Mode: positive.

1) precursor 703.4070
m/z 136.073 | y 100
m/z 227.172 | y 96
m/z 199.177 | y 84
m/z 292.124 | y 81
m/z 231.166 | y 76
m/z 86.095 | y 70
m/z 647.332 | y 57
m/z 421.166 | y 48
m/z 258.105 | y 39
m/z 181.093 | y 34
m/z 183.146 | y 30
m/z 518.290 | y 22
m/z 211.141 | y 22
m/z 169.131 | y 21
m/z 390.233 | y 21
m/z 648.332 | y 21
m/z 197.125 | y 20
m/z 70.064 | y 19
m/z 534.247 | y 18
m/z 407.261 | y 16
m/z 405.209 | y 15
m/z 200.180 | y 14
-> Fragments with one fitting formula: 86.095 C5H12N+, 70.064 C4H8N+. tR 4.6 min.

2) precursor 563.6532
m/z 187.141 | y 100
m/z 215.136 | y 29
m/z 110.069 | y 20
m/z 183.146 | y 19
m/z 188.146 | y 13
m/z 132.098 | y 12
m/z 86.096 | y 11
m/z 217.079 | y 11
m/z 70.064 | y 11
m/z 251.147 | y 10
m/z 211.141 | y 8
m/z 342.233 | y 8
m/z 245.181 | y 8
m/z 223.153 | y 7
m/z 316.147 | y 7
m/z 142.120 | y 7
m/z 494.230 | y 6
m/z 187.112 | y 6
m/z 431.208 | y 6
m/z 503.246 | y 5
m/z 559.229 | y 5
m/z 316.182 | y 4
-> Fragments with one fitting formula: 86.096 C5H12N+, 70.064 C4H8N+. tR 4.6 min.

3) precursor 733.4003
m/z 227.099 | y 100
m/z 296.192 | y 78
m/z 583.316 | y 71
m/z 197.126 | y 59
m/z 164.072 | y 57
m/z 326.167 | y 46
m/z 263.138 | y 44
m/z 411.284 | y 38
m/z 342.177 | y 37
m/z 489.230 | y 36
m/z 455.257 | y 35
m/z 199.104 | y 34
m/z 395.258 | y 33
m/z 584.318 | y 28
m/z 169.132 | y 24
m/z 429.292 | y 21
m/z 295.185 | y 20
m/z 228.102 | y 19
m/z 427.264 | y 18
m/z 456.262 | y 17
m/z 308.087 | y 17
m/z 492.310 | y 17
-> No confident match or formula. tR 4.7 min.

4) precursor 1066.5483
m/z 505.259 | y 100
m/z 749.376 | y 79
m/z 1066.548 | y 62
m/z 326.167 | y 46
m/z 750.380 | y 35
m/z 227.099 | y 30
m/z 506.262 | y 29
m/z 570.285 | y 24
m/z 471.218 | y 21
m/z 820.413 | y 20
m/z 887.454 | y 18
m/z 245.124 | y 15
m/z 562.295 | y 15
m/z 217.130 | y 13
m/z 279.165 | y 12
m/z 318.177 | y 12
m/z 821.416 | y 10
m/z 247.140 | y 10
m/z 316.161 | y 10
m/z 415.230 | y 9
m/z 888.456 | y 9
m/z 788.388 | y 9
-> Ion C56H76N9O12+, likely [M+H]+ of C56H75N9O12; structure open. Class: Carboxylic acids and derivatives. (p = 0.73). tR 4.8 min.
Structure candidates for C56H75N9O12 [M+H]+, most likely first: COC(=O)C(Cc1ccccc1)NC(=O)C(NC(=O)C(CCC(=O)O)NC(=O)C1CCCN1C(=O)C(Cc1ccccc1)NC(=O)C1CCCN1C(=O)C(C)NC(=O)C(NC(=O)C(N)Cc1ccccc1)C(C)C)C(C)C (in silico): 0.15; none of these: 0.85

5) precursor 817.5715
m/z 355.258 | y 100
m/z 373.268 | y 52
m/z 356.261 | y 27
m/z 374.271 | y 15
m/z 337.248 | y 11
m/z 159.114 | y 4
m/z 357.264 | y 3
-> Tentative composition C48H81O10+. A better scan would help confirm this. (p = 0.88). tR 4.8 min.

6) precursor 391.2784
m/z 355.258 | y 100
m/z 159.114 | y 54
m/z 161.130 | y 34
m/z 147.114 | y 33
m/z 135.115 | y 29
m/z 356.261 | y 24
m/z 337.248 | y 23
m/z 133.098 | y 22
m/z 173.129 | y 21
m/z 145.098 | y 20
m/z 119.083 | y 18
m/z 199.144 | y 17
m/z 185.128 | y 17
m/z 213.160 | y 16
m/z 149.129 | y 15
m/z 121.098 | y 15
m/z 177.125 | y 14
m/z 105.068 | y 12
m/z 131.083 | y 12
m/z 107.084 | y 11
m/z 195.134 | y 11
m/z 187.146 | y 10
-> Losses from the precursor: 2 H2O to 355.258, 3 H2O to 337.248. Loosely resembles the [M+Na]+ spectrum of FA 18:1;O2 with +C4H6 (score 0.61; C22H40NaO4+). tR 4.8 min.

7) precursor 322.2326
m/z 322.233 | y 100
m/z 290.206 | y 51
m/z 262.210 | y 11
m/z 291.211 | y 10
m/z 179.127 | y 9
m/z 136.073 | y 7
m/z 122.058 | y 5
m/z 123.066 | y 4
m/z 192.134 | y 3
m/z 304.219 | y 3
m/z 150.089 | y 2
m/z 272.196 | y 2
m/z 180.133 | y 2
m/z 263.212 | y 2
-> Losses from the precursor: CH4O to 290.206, C2H4O2 to 262.210. tR 4.8 min.

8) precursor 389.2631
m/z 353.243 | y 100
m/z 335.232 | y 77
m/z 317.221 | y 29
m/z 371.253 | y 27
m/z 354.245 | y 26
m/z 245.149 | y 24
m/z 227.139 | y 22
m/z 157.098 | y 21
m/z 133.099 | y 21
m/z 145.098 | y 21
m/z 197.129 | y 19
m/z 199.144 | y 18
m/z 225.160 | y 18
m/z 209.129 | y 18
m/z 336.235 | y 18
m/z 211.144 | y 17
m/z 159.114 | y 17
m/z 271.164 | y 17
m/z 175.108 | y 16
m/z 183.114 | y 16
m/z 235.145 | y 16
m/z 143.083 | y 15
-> Losses from the precursor: H2O to 371.253, 2 H2O to 353.243, 3 H2O to 335.232. tR 4.9 min.

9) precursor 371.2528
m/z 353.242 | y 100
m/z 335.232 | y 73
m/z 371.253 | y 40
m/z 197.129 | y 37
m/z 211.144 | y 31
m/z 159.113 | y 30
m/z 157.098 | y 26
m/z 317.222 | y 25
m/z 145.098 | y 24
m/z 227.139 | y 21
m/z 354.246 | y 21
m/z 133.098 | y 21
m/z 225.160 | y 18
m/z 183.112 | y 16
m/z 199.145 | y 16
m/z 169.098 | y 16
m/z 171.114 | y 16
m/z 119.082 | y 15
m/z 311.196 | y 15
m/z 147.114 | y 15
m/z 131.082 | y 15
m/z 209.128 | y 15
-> Losses from the precursor: H2O to 353.242, 2 H2O to 335.232, 3 H2O to 317.222. Formula candidates: C22H36NaO3+, score 0.10. tR 4.9 min.

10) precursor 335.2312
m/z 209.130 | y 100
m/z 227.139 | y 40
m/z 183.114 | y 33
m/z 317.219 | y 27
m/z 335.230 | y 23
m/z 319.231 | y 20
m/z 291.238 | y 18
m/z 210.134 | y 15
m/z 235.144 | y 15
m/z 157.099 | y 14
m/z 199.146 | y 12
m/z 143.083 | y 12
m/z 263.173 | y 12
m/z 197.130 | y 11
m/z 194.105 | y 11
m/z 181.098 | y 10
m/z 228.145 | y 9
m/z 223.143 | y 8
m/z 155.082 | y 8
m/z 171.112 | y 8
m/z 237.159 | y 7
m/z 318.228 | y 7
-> Losses from the precursor: H2O to 317.219. Formula candidates: C19H31N2O3+, score 0.87. The first would be C19H30N2O3 as [M+H]+. Under C19H31N2O3+: peaks explained: 317.219 C19H29N2O2+, 235.144 C13H19N2O2+, 227.139 C11H19N2O3+, 209.130 C16H17+, 199.146 C15H19+, 183.114 C14H15+. tR 4.9 min.

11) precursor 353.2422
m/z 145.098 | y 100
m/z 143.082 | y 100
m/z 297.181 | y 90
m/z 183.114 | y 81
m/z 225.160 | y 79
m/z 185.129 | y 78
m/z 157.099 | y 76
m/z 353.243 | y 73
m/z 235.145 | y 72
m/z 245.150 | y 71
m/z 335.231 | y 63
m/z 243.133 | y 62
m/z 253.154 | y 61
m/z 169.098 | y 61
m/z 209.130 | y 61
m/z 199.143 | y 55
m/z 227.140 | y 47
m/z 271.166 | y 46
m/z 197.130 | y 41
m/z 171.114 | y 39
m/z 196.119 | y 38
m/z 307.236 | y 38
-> Losses from the precursor: H2O to 335.231, CH2O2 to 307.236. tR 4.9 min.

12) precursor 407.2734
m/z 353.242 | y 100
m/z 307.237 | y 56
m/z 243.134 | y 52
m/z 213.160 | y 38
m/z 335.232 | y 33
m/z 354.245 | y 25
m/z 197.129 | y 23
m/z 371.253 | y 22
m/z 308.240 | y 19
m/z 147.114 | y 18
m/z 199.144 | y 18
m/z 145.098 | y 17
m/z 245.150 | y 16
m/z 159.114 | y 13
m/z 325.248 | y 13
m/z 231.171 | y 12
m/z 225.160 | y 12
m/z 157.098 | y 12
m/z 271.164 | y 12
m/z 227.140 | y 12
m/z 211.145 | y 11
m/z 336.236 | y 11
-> Losses from the precursor: 2 H2O to 371.253, 3 H2O to 353.242. tR 4.9 min.

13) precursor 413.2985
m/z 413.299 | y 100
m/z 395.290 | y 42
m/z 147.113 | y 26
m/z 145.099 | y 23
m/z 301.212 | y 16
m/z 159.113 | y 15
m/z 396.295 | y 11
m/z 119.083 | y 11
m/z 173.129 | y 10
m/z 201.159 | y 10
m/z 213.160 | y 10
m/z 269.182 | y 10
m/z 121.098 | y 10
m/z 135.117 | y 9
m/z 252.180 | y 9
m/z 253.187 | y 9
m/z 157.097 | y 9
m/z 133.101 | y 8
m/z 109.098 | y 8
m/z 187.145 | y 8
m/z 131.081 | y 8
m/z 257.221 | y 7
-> Losses from the precursor: H2O to 395.290. Fragments with one fitting formula: 135.117 C10H15+, 133.101 C10H13+. Formula candidates: C25H42NaO3+, score 0.38. tR 5.2 min.

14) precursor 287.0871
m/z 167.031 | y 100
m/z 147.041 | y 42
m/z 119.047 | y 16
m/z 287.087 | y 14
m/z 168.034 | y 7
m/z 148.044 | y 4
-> Unassigned. tR 5.2 min.

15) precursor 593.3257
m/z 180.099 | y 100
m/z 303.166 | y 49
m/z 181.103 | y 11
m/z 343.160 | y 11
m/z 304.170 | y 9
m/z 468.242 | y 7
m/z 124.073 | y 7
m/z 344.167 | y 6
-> [M+H]+ of C33H44N4O6; best candidate, uncertain: Urobilinogen, CCC1=C(C)C(Cc2[nH]c(Cc3[nH]c(CC4NC(=O)C(C)=C4CC)c(C)c3CCC(=O)O)c(CCC(=O)O)c2C)NC1=O. Class: Tetrapyrroles and derivatives. (p = 0.65). tR 5.4 min.
Structure candidates for C33H44N4O6 [M+H]+, most likely first: Urobilinogen, CCC1=C(C)C(Cc2[nH]c(Cc3[nH]c(CC4NC(=O)C(C)=C4CC)c(C)c3CCC(=O)O)c(CCC(=O)O)c2C)NC1=O: 0.65; CCC1=C(C)C(Cc2[nH]c(Cc3[nH]c(CC4NC(=O)C(CC)=C4C)c(C)c3CCC(=O)O)c(CCC(=O)O)c2C)NC1=O: 0.06; none of these: 0.29

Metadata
Species: Mus musculus
Acquired on: impact
Study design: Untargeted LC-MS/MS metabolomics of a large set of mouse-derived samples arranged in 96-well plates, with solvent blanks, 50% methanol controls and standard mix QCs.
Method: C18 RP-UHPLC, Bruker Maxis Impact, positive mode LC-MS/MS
